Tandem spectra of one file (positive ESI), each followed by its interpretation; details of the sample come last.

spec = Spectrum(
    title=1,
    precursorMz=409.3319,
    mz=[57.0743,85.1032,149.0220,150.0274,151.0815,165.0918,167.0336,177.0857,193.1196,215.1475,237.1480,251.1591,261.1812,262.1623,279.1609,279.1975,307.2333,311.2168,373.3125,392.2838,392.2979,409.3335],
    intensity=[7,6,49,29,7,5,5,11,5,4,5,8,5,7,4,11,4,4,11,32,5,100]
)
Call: Losses from the precursor: 2 H2O to 373.3125. Low-mass fragments fit 165.0918 C10H13O2+. Retention time: 295 s.

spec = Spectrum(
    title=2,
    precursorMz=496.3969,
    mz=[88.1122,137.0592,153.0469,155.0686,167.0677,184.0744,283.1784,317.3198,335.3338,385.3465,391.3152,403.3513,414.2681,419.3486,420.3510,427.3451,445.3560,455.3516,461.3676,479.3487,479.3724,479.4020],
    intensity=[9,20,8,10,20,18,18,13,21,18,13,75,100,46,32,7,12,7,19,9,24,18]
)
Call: Losses from the precursor: NH3 to 479.3724. Low-mass fragments fit 88.1122 C5H14N+. Retention time: 300 s.

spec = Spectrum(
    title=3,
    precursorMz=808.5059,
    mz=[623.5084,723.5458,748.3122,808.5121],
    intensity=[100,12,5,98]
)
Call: Best ion formula, uncertain: C44H75NO10P+. Retention time: 309 s.

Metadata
Sample origin: Homo sapiens
Method: QTOF positive mode
Material: subcutaneous adipose tissue
Treatment: before acute exercise
Dataset: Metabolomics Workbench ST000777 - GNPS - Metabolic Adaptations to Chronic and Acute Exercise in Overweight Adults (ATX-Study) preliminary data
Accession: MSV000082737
